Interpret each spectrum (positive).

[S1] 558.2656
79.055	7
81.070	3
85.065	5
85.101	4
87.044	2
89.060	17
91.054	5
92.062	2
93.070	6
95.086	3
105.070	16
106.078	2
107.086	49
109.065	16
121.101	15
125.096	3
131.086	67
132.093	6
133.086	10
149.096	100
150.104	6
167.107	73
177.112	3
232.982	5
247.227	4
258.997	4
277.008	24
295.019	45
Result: By mass alone: 167.107 C10H15O2+, 149.096 C10H13O+, 133.086 C6H13O3+, 131.086 C10H11+, 121.101 C9H13+, 109.065 C7H9O+, 107.086 C8H11+, 105.070 C8H9+, 93.070 C7H9+, 89.060 C4H9O2+, 85.065 C5H9O+, 79.055 C6H7+. Candidate ion formulas, none certain: C25H40N3O11+ 0.14. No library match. RT = 708 s

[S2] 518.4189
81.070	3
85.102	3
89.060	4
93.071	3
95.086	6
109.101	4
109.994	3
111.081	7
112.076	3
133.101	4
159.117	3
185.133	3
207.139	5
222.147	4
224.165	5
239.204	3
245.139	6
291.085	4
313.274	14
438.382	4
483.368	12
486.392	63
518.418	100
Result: Reads as siloxane background ion. A better scan would help confirm this. RT = 712 s

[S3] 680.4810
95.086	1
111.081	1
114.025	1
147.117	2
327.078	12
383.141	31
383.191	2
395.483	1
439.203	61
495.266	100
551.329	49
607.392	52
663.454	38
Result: Likely Tris(2,4-di-tert-butylphenyl)phosphate, CC(C)(C)c1ccc(OP(=O)(Oc2ccc(C(C)(C)C)cc2C(C)(C)C)Oc2ccc(C(C)(C)C)cc2C(C)(C)C)c(C(C)(C)C)c1 (C42H63O4P, [M+NH4]+). Class: Organic phosphoric acids and derivatives. RT = 709 s.
Peak formulas, by exact mass: m/z 327.078 C18H16O4P+ | m/z 383.141 C22H24O4P+ | m/z 439.203 C26H32O4P+ | m/z 495.266 C30H40O4P+ | m/z 551.329 C34H48O4P+ | m/z 607.392 C38H56O4P+ | m/z 663.454 C42H64O4P+
Possible structures for C42H63O4P [M+NH4]+ (probability): Tris(2,4-di-tert-butylphenyl)phosphate, CC(C)(C)c1ccc(OP(=O)(Oc2ccc(C(C)(C)C)cc2C(C)(C)C)Oc2ccc(C(C)(C)C)cc2C(C)(C)C)c(C(C)(C)C)c1, p=84% | none of these, p=16%

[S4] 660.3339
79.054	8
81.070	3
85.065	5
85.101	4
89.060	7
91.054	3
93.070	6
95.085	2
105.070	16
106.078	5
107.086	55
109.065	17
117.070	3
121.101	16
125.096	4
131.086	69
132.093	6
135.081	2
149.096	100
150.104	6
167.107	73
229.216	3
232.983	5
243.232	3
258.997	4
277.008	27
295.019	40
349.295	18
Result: By mass alone: 149.096 C10H13O+, 131.086 C10H11+, 121.101 C9H13+, 109.065 C7H9O+, 107.086 C8H11+, 105.070 C8H9+, 93.070 C7H9+, 89.060 C4H9O2+, 85.065 C5H9O+, 79.054 C6H7+. Candidate ion formulas, none certain: C30H50N3O13+ 0.10. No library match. RT = 715 s

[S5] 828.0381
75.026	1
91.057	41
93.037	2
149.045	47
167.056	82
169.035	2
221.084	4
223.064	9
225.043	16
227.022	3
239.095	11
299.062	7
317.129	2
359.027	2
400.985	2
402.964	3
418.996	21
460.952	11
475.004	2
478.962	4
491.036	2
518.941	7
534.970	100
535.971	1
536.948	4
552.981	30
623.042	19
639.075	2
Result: Reads as siloxane background ion. RT = 707 s

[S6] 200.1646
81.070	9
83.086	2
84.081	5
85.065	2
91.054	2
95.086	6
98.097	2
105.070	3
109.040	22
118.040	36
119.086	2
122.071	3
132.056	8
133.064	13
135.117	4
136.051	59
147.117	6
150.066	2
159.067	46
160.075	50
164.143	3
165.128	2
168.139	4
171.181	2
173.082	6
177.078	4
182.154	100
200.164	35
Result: Likely formula C11H21NO2 ([M+H]+, ion C11H22NO2+). Some main peaks are unassigned, so the spectrum may be mixed. RT = 712 s

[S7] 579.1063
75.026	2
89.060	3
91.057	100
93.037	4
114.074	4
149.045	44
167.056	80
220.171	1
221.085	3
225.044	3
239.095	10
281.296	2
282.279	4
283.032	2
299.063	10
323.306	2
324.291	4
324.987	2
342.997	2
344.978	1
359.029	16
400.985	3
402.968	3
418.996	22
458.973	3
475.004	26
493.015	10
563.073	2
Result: Reads as siloxane background ion. RT = 706 s

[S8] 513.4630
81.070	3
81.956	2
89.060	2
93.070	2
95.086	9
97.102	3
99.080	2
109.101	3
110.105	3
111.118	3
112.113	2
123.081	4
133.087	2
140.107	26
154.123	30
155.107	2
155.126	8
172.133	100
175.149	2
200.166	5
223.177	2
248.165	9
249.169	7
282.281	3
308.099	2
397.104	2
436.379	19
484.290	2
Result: Tentative composition C30H61N2O4+. RT = 717 s.
Peak formulas, by exact mass: m/z 95.086 C7H11+ | m/z 123.081 C8H11O+ | m/z 140.107 C8H14NO+ | m/z 154.123 C9H16NO+ | m/z 172.133 C9H18NO2+ | m/z 248.165 C15H22NO2+ | m/z 436.379 C27H50NO3+

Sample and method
Source given for the study: environmental samples
Mass spectrometer: Q Exactive
Study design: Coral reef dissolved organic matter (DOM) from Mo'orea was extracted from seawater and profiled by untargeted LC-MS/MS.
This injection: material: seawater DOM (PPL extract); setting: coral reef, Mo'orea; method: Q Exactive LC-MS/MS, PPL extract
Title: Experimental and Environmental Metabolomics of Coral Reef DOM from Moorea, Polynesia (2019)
